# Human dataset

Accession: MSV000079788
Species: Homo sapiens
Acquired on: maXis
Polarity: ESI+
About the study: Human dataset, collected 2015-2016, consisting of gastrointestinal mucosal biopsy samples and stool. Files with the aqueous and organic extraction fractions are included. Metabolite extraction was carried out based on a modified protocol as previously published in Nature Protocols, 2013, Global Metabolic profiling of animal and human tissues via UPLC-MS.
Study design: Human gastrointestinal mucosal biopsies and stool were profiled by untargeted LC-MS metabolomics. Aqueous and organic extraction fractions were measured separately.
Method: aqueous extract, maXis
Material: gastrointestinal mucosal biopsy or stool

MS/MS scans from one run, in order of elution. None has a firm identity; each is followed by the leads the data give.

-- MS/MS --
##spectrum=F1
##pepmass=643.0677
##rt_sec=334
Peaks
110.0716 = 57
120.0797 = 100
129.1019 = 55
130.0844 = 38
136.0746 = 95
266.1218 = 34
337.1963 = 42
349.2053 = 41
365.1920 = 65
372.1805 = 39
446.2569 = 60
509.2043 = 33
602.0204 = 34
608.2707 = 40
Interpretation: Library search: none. No confident formula.

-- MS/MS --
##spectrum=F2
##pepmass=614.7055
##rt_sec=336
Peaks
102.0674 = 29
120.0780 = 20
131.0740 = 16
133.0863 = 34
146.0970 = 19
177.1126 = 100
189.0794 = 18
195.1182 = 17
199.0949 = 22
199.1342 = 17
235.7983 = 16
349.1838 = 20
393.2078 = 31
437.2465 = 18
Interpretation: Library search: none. No confident formula. Small ions: 146.0970 C10H12N+.

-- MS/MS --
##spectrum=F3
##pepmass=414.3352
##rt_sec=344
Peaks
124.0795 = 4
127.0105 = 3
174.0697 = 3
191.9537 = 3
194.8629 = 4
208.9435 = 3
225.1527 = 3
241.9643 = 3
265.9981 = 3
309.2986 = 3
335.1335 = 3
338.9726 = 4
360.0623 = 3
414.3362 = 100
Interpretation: Ion formula probably C27H44NO2+.
